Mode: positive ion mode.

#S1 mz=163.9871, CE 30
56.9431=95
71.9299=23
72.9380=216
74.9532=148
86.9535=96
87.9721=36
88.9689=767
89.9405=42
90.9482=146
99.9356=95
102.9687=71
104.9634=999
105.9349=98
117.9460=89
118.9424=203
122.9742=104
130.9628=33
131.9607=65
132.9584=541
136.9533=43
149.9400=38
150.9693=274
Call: Reads as inorganic or metal-containing ion. Estimated probability 0.80. Observed at 14.4 min.

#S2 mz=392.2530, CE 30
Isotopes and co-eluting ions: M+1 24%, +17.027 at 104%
57.0709=517 [C4H9+]
71.0863=27
149.0232=221 [C8H5O3+]
207.1127=149 [C11H15N2O2+ (C10H19NO2 lost)]
224.1382=74
290.1886=26
308.1969=999 [C16H26N3O3+ (C5H8O lost)]
309.1992=93
374.2425=379
375.2476=62
376.2560=31
392.2564=62 [C21H34N3O4+ (precursor)]
Call: C21H34N3O4+; most likely C21H33N3O4 as [M+H]+. No structure assigned. Estimated probability 0.74. Observed at 14.4 min.
Chance of each structure for C21H33N3O4 [M+H]+: CC(C)(C)C(=O)Nc1cc(NC(=O)C(C)(C)C)c(O)c(NC(=O)C(C)(C)C)c1 (in silico) 0.19; none of these 0.81

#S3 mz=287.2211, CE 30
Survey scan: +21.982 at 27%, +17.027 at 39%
57.0709=328 [C4H9+]
69.0707=199 [C5H9+]
71.0499=206 [C4H7O+]
81.0707=198 [C6H9+]
83.0862=180 [C6H11+]
88.0762=999
95.0862=426 [C7H11+ (C9H20O4 lost)]
106.0872=223
109.1014=390 [C8H13+ (C8H18O4 lost)]
111.1177=150 [C8H15+ (C8H16O4 lost)]
119.0863=710 [C9H11+ (C7H20O4 lost)]
121.1011=256 [C9H13+ (C7H18O4 lost)]
133.1012=236 [C10H13+ (C6H18O4 lost)]
135.1176=230 [C10H15+ (C6H16O4 lost)]
147.1178=175 [C11H15+ (C5H16O4 lost)]
175.0151=230
177.0686=231
205.1954=167 [C15H25+ (CH6O4 lost)]
215.1804=179 [C16H23+ (H8O4 lost)]
227.1993=533
233.1879=145
251.1999=618
Call: C16H31O4+; most likely C16H30O4 as [M+H]+. No structure assigned. Estimated probability 0.94. Observed at 14.4 min.

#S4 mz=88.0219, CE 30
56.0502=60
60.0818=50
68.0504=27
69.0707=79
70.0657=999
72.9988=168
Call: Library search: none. No confident formula. Small ions: 56.0502 C3H6N+. Observed at 14.5 min.

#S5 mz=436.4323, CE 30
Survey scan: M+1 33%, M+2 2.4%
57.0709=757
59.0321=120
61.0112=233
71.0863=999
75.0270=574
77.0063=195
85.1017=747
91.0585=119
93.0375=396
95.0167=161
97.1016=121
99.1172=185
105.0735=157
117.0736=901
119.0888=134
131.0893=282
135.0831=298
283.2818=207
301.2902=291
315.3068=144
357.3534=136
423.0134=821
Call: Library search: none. No confident formula. Small ions: 99.1172 C7H15+, 97.1016 C7H13+, 85.1017 C6H13+, 71.0863 C5H11+. Observed at 14.5 min.

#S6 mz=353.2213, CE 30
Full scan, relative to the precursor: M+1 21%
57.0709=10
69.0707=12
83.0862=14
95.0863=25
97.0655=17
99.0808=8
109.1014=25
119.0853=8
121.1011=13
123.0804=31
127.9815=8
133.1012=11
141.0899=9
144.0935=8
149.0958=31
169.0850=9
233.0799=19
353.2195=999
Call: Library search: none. No confident formula. Small ions: 133.1012 C10H13+, 123.0804 C8H11O+, 121.1011 C9H13+, 109.1014 C8H13+, 99.0808 C6H11O+, 97.0655 C6H9O+, 95.0863 C7H11+, 83.0862 C6H11+. Observed at 14.5 min.

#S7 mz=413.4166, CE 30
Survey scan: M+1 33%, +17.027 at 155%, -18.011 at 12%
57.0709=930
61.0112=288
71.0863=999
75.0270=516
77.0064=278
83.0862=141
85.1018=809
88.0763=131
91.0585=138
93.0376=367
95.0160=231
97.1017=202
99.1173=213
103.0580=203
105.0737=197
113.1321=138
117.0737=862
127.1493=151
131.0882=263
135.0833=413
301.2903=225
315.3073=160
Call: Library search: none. No confident formula. Small ions: 99.1173 C7H15+, 97.1017 C7H13+, 88.0763 C4H10NO+, 85.1018 C6H13+, 83.0862 C6H11+, 71.0863 C5H11+. Observed at 14.6 min.

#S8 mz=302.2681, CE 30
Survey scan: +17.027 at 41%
57.0709=434 [C4H9+]
69.0707=453 [C5H9+]
71.0863=453 [C5H11+]
81.0701=317 [C6H9+]
83.0862=378 [C6H11+]
91.0544=234 [C7H7+]
95.0863=637 [C7H11+]
97.0655=341 [C6H9O+]
109.1014=395 [C8H13+ (C9H23NO3 lost)]
111.1177=251 [C8H15+ (C9H21NO3 lost)]
121.1011=497 [C9H13+ (C8H23NO3 lost)]
128.1355=280
135.1176=271 [C10H15+ (C7H21NO3 lost)]
147.1178=299 [C11H15+ (C6H21NO3 lost)]
197.0808=266
203.1781=316
211.0961=999
240.2334=329 [C15H30NO+ (C2H6O2 lost)]
244.9384=268
249.1849=454
259.2152=257
267.1966=282
Call: Ion formula probably C17H36NO3+. Estimated probability 0.66. Observed at 14.6 min.

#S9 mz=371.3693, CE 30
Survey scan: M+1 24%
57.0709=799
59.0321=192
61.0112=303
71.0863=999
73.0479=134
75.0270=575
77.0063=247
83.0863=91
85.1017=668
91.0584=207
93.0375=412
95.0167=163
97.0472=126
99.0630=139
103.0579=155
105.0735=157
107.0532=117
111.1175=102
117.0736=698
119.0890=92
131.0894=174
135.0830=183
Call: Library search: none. No confident formula. Small ions: 111.1175 C8H15+, 85.1017 C6H13+, 83.0863 C6H11+, 71.0863 C5H11+. Observed at 14.6 min.

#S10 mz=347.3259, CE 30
57.0709=534 [C4H9+]
59.0322=52
61.0112=112
69.0707=56 [C5H9+]
71.0863=544 [C5H11+]
74.0971=999 [C4H12N+]
75.0271=131
77.0064=139
83.0862=78 [C6H11+]
85.1017=394 [C6H13+]
91.0577=95
93.0376=119
95.0169=138
97.1017=86 [C7H13+]
117.0737=270
131.0882=60
133.0644=652
134.0687=148
135.0834=55
136.0623=231
215.2583=56
315.3073=58
Call: Ion formula probably C19H43N2O3+. This scan alone may not settle the call. Estimated probability 0.83. Observed at 14.7 min.

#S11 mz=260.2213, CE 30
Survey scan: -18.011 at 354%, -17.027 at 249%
57.0709=196 [C4H9+]
69.0707=229 [C5H9+ (C9H21NO3 lost)]
70.0496=364
71.0499=199 [C4H7O+ (C10H23NO2 lost)]
81.0707=270 [C6H9+ (C8H21NO3 lost)]
83.0863=489 [C6H11+ (C8H19NO3 lost)]
94.0657=221
95.0864=606 [C7H11+ (C7H19NO3 lost)]
97.1020=390 [C7H13+ (C7H17NO3 lost)]
109.1016=607 [C8H13+ (C6H17NO3 lost)]
111.0444=587 [C6H7O2+ (C8H23NO lost)]
121.1011=150 [C9H13+ (C5H17NO3 lost)]
123.1167=630 [C9H15+ (C5H15NO3 lost)]
133.1012=191 [C10H13+ (C4H17NO3 lost)]
135.1161=134
137.0965=137 [C9H13O+ (C5H17NO2 lost)]
156.1761=233 [C10H22N+ (C4H8O3 lost)]
179.1790=298
189.1639=285 [C14H21+ (H9NO3 lost)]
197.1911=349 [C13H25O+ (CH5NO2 lost)]
225.1830=132
243.1947=999
Call: Composition C14H30NO3+; not identified further. Estimated probability 1.00. Observed at 14.7 min.

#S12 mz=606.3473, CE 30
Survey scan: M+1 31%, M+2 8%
83.0862=95 [C6H11+]
97.1017=71 [C7H13+]
125.0967=176 [C8H13O+]
139.0756=85 [C8H11O2+]
153.0922=90 [C9H13O2+]
157.0852=148
171.1006=127
175.0963=153 [C8H15O4+]
189.1122=453 [C9H17O4+]
213.1114=440
227.1279=999 [C12H19O4+]
228.1314=74
245.1385=171 [C12H21O5+]
365.1953=104
383.2036=515
384.2088=66
397.2234=289 [C21H33O7+]
398.2161=65
401.2188=493 [C20H33O8+]
415.2334=234 [C21H35O8+ (C8H17NO4 lost)]
535.2947=102
553.2972=177
Call: Ion formula probably C29H52NO12+. Observed at 14.7 min.

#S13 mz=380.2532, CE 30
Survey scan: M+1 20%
57.0710=999 [C4H9+]
59.0322=238
69.0707=231 [C5H9+]
71.0863=859 [C5H11+]
74.0971=224 [C4H12N+]
75.0265=605
77.0057=321
81.0707=245 [C6H9+]
83.0862=338 [C6H11+]
85.1018=671 [C6H13+]
91.0577=199
93.0376=249
97.0655=240 [C6H9O+]
107.0534=208
109.1014=212 [C8H13+]
117.0738=659
131.0896=281
135.0834=234
142.0935=189
247.1680=882 [C14H21N3O+•]
Call: Ion formula probably C20H34N3O4+. This scan alone may not settle the call. Estimated probability 0.78. Observed at 14.8 min.

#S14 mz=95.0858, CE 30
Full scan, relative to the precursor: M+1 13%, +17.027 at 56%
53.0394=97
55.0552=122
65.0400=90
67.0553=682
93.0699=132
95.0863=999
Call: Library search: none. No confident formula. Mass differences fit C2H4 to 67.0553, C3H6 to 53.0394. Small ions: 93.0699 C7H9+. Observed at 15.0 min.

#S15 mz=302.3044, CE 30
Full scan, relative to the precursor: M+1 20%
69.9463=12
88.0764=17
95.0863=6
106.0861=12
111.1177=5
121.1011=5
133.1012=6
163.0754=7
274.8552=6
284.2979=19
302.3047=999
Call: Composition C18H40NO2+; not identified further. Observed at 15.0 min.

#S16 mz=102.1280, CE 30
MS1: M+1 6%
57.0709=9 [C4H9+ (C2H7N lost)]
58.0660=56 [C3H8N+ (C3H8 lost)]
72.0819=20 [C4H10N+ (C2H6 lost)]
74.0971=162 [C4H12N+ (C2H4 lost)]
87.0690=8
102.1286=999 [C6H16N+ (precursor)]
Call: Likely Triethylamine, CCN(CC)CC (C6H15N, [M+H]+). Estimated probability 0.78. Observed at 15.1 min.
Chance of each structure for C6H15N [M+H]+: Triethylamine, CCN(CC)CC 0.78; none of these 0.22

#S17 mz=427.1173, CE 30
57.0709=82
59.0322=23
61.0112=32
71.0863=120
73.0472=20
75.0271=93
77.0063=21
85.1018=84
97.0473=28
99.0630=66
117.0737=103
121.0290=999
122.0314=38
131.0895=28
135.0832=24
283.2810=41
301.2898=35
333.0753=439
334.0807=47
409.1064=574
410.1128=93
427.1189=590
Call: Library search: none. No confident formula. Small ions: 85.1018 C6H13+, 71.0863 C5H11+. The spectrum may be mixed. Observed at 15.2 min.

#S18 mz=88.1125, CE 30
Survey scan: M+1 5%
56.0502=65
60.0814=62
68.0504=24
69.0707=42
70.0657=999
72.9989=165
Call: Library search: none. No confident formula. Small ions: 60.0814 C3H10N+. Observed at 15.2 min.

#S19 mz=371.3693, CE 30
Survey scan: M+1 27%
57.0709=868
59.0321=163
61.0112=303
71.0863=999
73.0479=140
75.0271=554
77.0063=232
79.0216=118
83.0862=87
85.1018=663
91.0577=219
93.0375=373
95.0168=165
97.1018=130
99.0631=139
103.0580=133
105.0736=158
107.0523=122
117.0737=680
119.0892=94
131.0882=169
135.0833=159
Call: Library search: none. No confident formula. Small ions: 97.1018 C7H13+, 85.1018 C6H13+, 83.0862 C6H11+, 71.0863 C5H11+. Observed at 15.2 min.

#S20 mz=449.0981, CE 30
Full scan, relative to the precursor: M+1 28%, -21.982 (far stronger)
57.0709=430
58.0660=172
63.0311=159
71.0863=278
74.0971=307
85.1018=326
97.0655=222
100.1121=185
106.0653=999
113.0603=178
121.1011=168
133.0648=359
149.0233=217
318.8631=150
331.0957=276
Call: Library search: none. No confident formula. Small ions: 133.0648 C9H9O+, 121.1011 C9H13+, 113.0603 C6H9O2+, 106.0653 C7H8N+, 100.1121 C6H14N+, 97.0655 C6H9O+, 85.1018 C6H13+, 74.0971 C4H12N+, 71.0863 C5H11+. Observed at 15.2 min.

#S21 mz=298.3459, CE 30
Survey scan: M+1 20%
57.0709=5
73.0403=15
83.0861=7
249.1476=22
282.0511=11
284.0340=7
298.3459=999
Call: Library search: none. No confident formula. Small ions: 83.0861 C6H11+, 73.0403 C2H5N2O+. Observed at 15.2 min.

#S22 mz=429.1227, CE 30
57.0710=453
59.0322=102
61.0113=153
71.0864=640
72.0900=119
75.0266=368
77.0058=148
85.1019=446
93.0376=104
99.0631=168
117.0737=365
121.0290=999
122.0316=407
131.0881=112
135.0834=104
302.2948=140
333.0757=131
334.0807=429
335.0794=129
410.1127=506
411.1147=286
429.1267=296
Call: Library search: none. No confident formula. Small ions: 85.1019 C6H13+. The spectrum may be mixed. Observed at 15.2 min.

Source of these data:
Organism or sample type: Homo sapiens
Mass spectrometer: Agilent 6545 QTOF
Preparation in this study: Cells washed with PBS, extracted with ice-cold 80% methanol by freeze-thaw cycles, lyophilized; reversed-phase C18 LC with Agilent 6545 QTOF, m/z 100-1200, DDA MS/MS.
Material: breast cancer cells
Strain: MDA-MB-231
Genotype: KDM2B knockdown (shKDM2B)
Extract: 80% methanol
This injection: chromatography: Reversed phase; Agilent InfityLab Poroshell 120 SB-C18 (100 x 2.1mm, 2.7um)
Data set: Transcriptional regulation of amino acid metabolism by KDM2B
